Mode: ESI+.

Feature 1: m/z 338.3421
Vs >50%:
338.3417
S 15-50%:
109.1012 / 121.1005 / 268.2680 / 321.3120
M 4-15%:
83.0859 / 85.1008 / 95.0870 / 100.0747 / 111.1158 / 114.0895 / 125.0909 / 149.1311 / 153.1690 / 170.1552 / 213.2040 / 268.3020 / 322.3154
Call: The ion is C22H44NO+. This scan alone may not settle the call. Elutes at 7.4 min.

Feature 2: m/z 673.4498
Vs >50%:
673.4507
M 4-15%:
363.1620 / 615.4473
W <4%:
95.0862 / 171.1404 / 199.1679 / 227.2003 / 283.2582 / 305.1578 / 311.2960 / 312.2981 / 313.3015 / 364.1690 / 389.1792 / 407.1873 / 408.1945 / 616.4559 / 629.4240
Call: [M+Na]+ of C34H66O11; probably CCCCCCCCCCCCCCCCCC(=O)OCCOCCOCCOCCOCCOCCOCCOCC(=O)O or a near isomer. (p = 0.74). Elutes at 6.5 min.
Peaks: m/z 95.0862 C7H11+; m/z 199.1679 C12H23O2+; m/z 227.2003 C14H27O2+; m/z 389.1792 C16H30NaO9+; m/z 407.1873 C16H32NaO10+; m/z 673.4507 C34H66NaO11+ precursor
Candidates for C34H66O11 [M+Na]+, with the chance of each: 74% CCCCCCCCCCCCCCCCCC(=O)OCCOCCOCCOCCOCCOCCOCCOCC(=O)O; 26% none of these

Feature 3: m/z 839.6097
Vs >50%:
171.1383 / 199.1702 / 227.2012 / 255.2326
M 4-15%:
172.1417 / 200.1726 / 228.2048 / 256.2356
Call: Ion formula probably C44H87O14+. This ion alone may not settle the call. (p = 0.52). Elutes at 6.7 min.
Peaks: m/z 171.1383 C10H19O2+; m/z 199.1702 C12H23O2+; m/z 227.2012 C14H27O2+; m/z 255.2326 C16H31O2+

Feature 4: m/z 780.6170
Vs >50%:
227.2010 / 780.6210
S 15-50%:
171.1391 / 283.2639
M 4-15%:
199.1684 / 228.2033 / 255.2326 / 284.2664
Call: Ion formula probably C42H86NO11+. (p = 0.57). Elutes at 7.5 min.
Peaks: m/z 199.1684 C12H23O2+; m/z 227.2010 C14H27O2+; m/z 255.2326 C16H31O2+; m/z 283.2639 C18H35O2+; m/z 780.6210 C42H86NO11+ precursor
Candidates for C42H82O11 [M+NH4]+, with the chance of each: 14% CCCCCCCCCCCCCC(=O)OCCOCCOCCOCCOCCOCCOCCOCCOC(=O)CCCCCCCCCCC (in silico); 86% none of these

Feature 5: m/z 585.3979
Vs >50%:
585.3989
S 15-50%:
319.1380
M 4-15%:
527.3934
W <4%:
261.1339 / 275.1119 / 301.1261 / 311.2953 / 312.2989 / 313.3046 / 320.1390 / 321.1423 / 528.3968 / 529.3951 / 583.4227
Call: [M+Na]+ of C30H58O9; probably CCCCCCCCCCCCCCCCCC(=O)OCCOCCOCCOCCOCCOCC(=O)O or a near isomer. (p = 0.71). Elutes at 6.6 min.
Peaks: m/z 261.1339 C12H21O6+; m/z 275.1119 C12H19O7+; m/z 311.2953 C20H39O2+; m/z 319.1380 C14H23O8+; m/z 585.3989 C30H58NaO9+ precursor
Candidates for C30H58O9 [M+Na]+, with the chance of each: 71% CCCCCCCCCCCCCCCCCC(=O)OCCOCCOCCOCCOCCOCC(=O)O; 29% none of these

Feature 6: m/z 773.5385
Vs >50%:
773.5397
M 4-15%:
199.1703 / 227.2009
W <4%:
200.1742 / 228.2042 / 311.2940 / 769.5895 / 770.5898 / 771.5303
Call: The ion is C40H78NaO12+. This ion alone may not settle the call. Elutes at 6.9 min.

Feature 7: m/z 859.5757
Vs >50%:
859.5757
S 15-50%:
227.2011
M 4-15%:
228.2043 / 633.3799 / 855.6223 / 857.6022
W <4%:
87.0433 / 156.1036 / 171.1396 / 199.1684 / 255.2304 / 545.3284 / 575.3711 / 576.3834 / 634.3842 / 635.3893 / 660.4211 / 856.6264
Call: Fragments with one fitting formula: 87.0433 C4H7O2+. No formula scored well. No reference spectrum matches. Elutes at 7.2 min.

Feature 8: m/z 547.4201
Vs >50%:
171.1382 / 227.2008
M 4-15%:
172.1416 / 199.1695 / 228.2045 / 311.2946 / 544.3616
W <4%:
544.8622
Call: Tentatively CCCCCCCCCCCC(=O)OCCOCCOCCOCCOCCOC(=O)CCCCCCC or a related isomer (C30H58O8, [M+H]+). (p = 0.70). Elutes at 6.9 min.
Peaks: m/z 171.1382 C10H19O2+; m/z 199.1695 C12H23O2+; m/z 227.2008 C14H27O2+; m/z 311.2946 C20H39O2+
Candidates for C30H58O8 [M+H]+, with the chance of each: 70% CCCCCCCCCCCC(=O)OCCOCCOCCOCCOCCOC(=O)CCCCCCC; 8% CCCCCCCCCCCC(=O)OCCOCCOCCOCCOCCOC(=O)C(CC)CCCC; 22% none of these

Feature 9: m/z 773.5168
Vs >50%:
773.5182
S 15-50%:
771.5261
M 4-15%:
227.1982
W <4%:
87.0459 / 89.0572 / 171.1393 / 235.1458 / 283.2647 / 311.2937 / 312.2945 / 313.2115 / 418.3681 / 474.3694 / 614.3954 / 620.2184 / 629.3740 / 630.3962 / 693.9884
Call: Ion formula probably C40H78KO11+. This ion alone may not settle the call. Elutes at 7.6 min.

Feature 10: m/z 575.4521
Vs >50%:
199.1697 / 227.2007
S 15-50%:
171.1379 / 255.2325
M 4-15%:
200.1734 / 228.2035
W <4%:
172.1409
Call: [M+H]+ of C32H62O8; probably CCCCCCCCCCCC(=O)OCCOCCOCCOCCOCCOC(=O)CCCCCCCCC or a near isomer. (p = 0.71). Elutes at 7.4 min.
Peaks: m/z 171.1379 C10H19O2+; m/z 199.1697 C12H23O2+; m/z 227.2007 C14H27O2+; m/z 255.2325 C16H31O2+
Candidates for C32H62O8 [M+H]+, with the chance of each: 71% CCCCCCCCCCCC(=O)OCCOCCOCCOCCOCCOC(=O)CCCCCCCCC; 29% none of these

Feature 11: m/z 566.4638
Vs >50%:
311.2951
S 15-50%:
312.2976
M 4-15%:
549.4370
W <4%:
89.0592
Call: [M+NH4]+ of C30H60O8; probably CCCCCCCCCCCCCCCCCC(=O)OCCOCCOCCOCCOCCOCCO or a near isomer. (p = 0.72). Elutes at 6.7 min.
Peaks: m/z 311.2951 C20H39O2+; m/z 549.4370 C30H61O8+
Candidates for C30H60O8 [M+NH4]+, with the chance of each: 72% CCCCCCCCCCCCCCCCCC(=O)OCCOCCOCCOCCOCCOCCO; 28% none of these

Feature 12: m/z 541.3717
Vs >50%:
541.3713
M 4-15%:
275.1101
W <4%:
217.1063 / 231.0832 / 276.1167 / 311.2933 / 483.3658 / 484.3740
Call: [M+Na]+ of C28H54O8; probably CCCCCCCCCCCCCCCCCC(=O)OCCOCCOCCOCCOCC(=O)O or a near isomer. Likely class: Carboxylic acids and derivatives. (p = 0.75). Elutes at 6.7 min.
Peaks: m/z 217.1063 C10H17O5+; m/z 231.0832 C8H16NaO6+; m/z 275.1101 C10H20NaO7+; m/z 311.2933 C20H39O2+; m/z 541.3713 C28H54NaO8+ precursor
Candidates for C28H54O8 [M+Na]+, with the chance of each: 75% CCCCCCCCCCCCCCCCCC(=O)OCCOCCOCCOCCOCC(=O)O; 25% none of these

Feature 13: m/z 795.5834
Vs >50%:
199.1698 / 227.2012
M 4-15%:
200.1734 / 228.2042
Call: Tentatively CCCCCCCCCCCC(=O)OCCOCCOCCOCCOCCOCCOCCOCCOCCOCCOC(=O)CCCCCCCCC or a related isomer (C42H82O13, [M+H]+). (p = 0.66). Elutes at 6.8 min.
Peaks: m/z 199.1698 C12H23O2+; m/z 227.2012 C14H27O2+
Candidates for C42H82O13 [M+H]+, with the chance of each: 66% CCCCCCCCCCCC(=O)OCCOCCOCCOCCOCCOCCOCCOCCOCCOCCOC(=O)CCCCCCCCC; 34% none of these

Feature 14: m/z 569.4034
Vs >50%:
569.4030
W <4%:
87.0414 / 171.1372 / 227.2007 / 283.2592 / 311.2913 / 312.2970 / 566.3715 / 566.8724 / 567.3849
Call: The ion is C30H58NaO8+. This ion alone may not settle the call. Elutes at 6.9 min.

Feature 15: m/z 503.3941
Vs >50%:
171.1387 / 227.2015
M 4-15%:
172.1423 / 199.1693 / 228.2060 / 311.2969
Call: Tentatively CCCCCCCCCCCC(=O)OCCOCCOCCOCCOC(=O)CCCCCCC or a related isomer (C28H54O7, [M+H]+). (p = 0.67). Elutes at 7.1 min.
Peaks: m/z 171.1387 C10H19O2+; m/z 199.1693 C12H23O2+; m/z 227.2015 C14H27O2+
Candidates for C28H54O7 [M+H]+, with the chance of each: 67% CCCCCCCCCCCC(=O)OCCOCCOCCOCCOC(=O)CCCCCCC; 33% none of these

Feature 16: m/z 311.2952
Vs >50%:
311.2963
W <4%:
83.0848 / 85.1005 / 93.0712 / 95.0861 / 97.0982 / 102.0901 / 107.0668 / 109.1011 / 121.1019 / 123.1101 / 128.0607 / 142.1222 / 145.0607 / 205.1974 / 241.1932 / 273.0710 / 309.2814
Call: C20H39O2+; most likely C20H38O2 as [M+H]+. No structure assigned. Elutes at 6.8 min.

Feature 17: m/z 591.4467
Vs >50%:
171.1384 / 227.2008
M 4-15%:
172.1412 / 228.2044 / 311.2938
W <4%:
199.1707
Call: [M+H]+ of C32H62O9; probably CCCCCCCCCCCC(=O)OCCOCCOCCOCCOCCOCCOC(=O)CCCCCCC or a near isomer. (p = 0.73). Elutes at 6.8 min.
Peaks: m/z 171.1384 C10H19O2+; m/z 227.2008 C14H27O2+; m/z 311.2938 C20H39O2+
Candidates for C32H62O9 [M+H]+, with the chance of each: 73% CCCCCCCCCCCC(=O)OCCOCCOCCOCCOCCOCCOC(=O)CCCCCCC; 3% CCCCCCCCCCCC(=O)OCCOCCOCCOCCOCCOCCOC(=O)C(CC)CCCC; 24% none of these

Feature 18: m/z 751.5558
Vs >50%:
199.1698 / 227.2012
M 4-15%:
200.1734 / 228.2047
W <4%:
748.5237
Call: Ion formula probably C40H79O12+. This ion alone may not settle the call. (p = 0.61). Elutes at 6.9 min.
Peaks: m/z 199.1698 C12H23O2+; m/z 227.2012 C14H27O2+

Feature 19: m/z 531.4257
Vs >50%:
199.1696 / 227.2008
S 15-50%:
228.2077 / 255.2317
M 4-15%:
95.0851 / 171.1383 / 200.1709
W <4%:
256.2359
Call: Ion formula probably C30H59O7+. (p = 0.59). Elutes at 7.6 min.
Peaks: m/z 95.0851 C7H11+; m/z 171.1383 C10H19O2+; m/z 199.1696 C12H23O2+; m/z 227.2008 C14H27O2+; m/z 255.2317 C16H31O2+
Candidates for C30H58O7 [M+H]+, with the chance of each: 48% CCCCCCCCCCCC(=O)OCCOCCOCCOCCOC(=O)CCCCCCCCC; 52% none of these

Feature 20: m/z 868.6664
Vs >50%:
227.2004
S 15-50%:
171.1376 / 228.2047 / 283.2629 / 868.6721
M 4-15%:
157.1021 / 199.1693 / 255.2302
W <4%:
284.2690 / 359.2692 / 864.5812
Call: Tentatively CCCCCCCCCCCCCCCC(=O)OCCOCCOCCOCCOCCOCCOCCOCCOCCOCCOC(=O)CCCCCCCCC or a related isomer (C46H90O13, [M+NH4]+). (p = 0.52). Elutes at 7.4 min.
Peaks: m/z 171.1376 C10H19O2+; m/z 199.1693 C12H23O2+; m/z 227.2004 C14H27O2+; m/z 255.2302 C16H31O2+; m/z 283.2629 C18H35O2+; m/z 868.6721 C46H94NO13+ precursor
Candidates for C46H90O13 [M+NH4]+, with the chance of each: 43% CCCCCCCCCCCCCCCC(=O)OCCOCCOCCOCCOCCOCCOCCOCCOCCOCCOC(=O)CCCCCCCCC; 14% CCCCCCCCCCCCCCCCCC(=O)OCCOCCOCCOCCOCCOCCOCCOCCOCCOCCOC(=O)CCCCCCC; 7% CCCCCCCCCCCCCC(=O)OCCOCCOCCOCCOCCOCCOCCOCCOCCOCCOC(=O)CCCCCCCCCCC (in silico); 36% none of these

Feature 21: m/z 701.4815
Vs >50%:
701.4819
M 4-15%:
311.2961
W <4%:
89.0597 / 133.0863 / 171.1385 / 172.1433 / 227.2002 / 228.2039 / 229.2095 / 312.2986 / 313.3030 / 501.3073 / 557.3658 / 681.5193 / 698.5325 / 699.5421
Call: The ion is C36H70NaO11+. This ion alone may not settle the call. Elutes at 6.5 min.

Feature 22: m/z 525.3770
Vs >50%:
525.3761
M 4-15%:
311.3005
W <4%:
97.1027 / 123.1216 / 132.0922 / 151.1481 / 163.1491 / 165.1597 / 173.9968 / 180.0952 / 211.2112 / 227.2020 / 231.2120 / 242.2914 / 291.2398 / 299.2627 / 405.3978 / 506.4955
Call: The ion is C28H54NaO7+. This ion alone may not settle the call. Elutes at 7.1 min.

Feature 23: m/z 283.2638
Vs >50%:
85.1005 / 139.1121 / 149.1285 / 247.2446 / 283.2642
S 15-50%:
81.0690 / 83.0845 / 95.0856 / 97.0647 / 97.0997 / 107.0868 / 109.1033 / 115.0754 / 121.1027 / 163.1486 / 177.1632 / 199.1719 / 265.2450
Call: The ion is C18H35O2+. May be an in-source fragment. Elutes at 6.7 min.

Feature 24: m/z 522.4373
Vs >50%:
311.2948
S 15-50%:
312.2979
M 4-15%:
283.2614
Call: The ion is C28H60NO7+. Much of the strong signal is not assigned to this ion. Elutes at 6.8 min.

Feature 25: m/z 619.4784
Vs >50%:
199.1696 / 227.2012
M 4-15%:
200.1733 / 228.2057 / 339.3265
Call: Ion formula probably C34H67O9+. This ion alone may not settle the call. (p = 0.84). Elutes at 7.3 min.
Peaks: m/z 199.1696 C12H23O2+; m/z 227.2012 C14H27O2+; m/z 339.3265 C22H43O2+

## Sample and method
Organism or sample type: Homo sapiens
Mass spectrometer: maXis
Preparation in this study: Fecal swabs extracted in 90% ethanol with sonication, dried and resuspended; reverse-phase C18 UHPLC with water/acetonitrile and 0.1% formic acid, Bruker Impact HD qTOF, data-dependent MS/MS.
Material: feces (swab extract)
Extract: 90% ethanol
Project: AMG 500 09202016
Keywords: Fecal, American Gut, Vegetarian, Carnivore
